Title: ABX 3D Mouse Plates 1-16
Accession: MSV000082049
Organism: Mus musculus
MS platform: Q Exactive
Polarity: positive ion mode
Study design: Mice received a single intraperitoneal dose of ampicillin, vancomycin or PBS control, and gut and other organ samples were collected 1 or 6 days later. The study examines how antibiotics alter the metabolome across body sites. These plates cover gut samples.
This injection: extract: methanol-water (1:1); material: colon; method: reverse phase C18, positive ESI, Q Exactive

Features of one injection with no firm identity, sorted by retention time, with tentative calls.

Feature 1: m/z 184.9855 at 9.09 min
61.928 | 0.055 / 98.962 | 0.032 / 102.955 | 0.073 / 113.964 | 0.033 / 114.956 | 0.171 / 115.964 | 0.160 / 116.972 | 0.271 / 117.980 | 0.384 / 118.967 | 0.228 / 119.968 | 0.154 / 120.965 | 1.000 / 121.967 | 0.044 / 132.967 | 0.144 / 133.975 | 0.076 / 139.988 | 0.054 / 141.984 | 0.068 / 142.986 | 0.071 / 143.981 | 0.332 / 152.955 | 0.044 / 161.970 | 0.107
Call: Likely inorganic or metal-containing ion. A better scan would help confirm this. (p = 0.78)

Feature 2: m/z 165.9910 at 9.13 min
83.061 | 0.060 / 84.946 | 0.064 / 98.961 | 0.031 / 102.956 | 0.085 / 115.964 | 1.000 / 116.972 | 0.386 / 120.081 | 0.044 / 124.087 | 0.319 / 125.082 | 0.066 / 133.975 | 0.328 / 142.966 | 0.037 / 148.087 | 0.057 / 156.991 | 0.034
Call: Likely inorganic or metal-containing ion. (p = 0.80)

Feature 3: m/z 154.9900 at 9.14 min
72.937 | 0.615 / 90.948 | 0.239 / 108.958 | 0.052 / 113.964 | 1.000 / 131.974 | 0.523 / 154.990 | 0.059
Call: Likely inorganic or metal-containing ion. (p = 0.80)

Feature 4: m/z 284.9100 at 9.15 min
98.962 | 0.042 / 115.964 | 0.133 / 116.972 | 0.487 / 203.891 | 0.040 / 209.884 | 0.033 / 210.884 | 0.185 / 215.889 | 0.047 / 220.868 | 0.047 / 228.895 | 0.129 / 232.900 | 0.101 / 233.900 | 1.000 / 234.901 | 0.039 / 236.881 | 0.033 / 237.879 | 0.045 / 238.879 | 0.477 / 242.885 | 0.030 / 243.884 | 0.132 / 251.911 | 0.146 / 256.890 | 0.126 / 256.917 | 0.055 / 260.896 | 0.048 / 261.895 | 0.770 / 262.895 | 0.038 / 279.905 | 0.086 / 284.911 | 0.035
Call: Likely inorganic or metal-containing ion. (p = 0.80)

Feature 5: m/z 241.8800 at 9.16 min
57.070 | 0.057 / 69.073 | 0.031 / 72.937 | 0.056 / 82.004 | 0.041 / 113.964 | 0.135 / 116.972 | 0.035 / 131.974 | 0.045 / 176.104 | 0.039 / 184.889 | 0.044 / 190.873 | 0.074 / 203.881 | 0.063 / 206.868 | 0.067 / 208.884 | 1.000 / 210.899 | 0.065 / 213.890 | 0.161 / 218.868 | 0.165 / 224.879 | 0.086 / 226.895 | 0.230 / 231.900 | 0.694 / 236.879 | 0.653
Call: Likely inorganic or metal-containing ion. (p = 0.80)

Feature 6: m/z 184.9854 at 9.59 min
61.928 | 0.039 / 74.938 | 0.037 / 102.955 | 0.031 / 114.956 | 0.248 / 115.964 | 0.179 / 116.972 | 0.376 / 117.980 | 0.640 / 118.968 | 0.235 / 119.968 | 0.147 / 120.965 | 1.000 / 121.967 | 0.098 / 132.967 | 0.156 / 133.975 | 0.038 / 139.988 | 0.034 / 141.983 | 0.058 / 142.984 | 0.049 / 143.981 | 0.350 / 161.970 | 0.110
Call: Likely inorganic or metal-containing ion. A better scan would help confirm this. (p = 0.78)

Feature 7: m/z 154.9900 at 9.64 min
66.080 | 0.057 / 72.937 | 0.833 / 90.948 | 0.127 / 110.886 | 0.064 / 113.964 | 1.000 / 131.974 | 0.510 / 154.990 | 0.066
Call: Likely inorganic or metal-containing ion. (p = 0.80)

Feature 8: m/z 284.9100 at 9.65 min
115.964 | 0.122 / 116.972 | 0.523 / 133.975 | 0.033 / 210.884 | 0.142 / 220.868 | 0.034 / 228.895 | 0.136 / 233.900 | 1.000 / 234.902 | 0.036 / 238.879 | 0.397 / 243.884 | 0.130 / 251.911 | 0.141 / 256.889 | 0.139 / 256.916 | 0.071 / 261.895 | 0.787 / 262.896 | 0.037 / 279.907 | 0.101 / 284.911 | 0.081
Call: Likely inorganic or metal-containing ion. (p = 0.80)

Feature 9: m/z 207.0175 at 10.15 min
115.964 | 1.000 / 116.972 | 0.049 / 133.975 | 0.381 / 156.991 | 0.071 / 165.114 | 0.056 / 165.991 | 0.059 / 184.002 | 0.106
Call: Likely inorganic or metal-containing ion. A better scan would help confirm this. (p = 0.78)

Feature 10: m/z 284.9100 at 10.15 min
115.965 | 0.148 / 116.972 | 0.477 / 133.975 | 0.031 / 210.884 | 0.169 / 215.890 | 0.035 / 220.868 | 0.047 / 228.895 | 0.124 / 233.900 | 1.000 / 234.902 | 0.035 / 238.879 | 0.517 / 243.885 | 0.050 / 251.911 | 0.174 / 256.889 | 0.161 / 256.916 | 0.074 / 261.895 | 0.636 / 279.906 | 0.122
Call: Likely inorganic or metal-containing ion. (p = 0.80)

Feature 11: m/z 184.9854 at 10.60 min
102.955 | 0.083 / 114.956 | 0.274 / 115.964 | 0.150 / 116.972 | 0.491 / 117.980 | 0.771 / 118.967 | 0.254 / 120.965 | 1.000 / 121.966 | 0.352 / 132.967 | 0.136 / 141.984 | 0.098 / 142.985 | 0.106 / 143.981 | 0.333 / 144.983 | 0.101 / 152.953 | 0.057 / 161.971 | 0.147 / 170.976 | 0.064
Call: Likely inorganic or metal-containing ion. (p = 0.80)

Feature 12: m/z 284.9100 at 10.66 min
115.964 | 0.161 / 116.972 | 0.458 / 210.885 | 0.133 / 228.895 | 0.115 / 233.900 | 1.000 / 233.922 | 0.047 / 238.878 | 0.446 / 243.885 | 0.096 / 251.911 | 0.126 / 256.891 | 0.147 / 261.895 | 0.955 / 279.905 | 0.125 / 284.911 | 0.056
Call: Likely inorganic or metal-containing ion. (p = 0.80)

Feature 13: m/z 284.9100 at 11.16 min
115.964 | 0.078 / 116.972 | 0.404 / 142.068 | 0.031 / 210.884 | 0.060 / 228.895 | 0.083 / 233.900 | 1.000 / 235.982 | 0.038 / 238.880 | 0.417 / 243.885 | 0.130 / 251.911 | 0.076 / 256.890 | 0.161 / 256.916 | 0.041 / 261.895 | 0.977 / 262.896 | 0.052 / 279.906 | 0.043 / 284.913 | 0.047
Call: Likely inorganic or metal-containing ion. (p = 0.80)

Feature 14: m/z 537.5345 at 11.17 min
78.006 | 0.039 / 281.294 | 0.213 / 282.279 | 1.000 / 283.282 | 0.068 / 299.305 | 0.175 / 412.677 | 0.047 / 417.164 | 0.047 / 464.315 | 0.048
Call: Tentatively N-[2-(hexadecanoylamino)ethyl]hexadecanamide, CCCCCCCCCCCCCCCC(=O)NCCNC(=O)CCCCCCCCCCCCCCC or a related isomer (C34H68N2O2, [M+H]+). (p = 0.53).
Fragment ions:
299.305: C18H39N2O+
282.279: C18H36NO+
281.294: C18H37N2+
Ranked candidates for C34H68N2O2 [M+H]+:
N-[2-(hexadecanoylamino)ethyl]hexadecanamide, CCCCCCCCCCCCCCCC(=O)NCCNC(=O)CCCCCCCCCCCCCCC (53%)
other (47%)

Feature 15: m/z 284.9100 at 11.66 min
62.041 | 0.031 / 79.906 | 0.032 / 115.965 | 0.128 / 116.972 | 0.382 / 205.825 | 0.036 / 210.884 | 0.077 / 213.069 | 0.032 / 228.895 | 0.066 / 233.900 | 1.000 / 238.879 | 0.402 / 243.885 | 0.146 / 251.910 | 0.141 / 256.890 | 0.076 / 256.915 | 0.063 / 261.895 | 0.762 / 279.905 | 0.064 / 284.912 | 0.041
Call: Likely inorganic or metal-containing ion. (p = 0.80)

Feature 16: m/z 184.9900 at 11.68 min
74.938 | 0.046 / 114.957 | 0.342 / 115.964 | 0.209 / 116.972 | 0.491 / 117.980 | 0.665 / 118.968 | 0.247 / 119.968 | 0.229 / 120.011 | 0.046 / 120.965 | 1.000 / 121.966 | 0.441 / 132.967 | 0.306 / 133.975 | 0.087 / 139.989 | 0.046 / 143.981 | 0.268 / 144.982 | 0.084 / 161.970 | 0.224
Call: Likely inorganic or metal-containing ion. (p = 0.80)

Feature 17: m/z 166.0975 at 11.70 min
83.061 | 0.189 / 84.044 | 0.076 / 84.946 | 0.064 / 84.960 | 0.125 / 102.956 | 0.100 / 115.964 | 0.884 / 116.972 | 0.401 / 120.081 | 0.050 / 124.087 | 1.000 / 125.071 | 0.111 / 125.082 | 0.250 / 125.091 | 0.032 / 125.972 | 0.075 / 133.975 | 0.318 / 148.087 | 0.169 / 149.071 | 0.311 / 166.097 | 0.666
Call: Composition C8H12N3O+; not identified further. A better scan would help confirm this.

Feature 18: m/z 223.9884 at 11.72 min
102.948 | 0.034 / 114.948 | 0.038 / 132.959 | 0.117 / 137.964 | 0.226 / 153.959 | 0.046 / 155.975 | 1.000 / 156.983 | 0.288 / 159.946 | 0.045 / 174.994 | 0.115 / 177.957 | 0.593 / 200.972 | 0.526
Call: Likely inorganic or metal-containing ion. (p = 0.80)

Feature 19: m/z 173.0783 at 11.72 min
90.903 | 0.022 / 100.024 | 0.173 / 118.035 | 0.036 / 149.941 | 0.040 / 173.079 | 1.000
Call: Likely inorganic or metal-containing ion. A better scan would help confirm this. (p = 0.78)
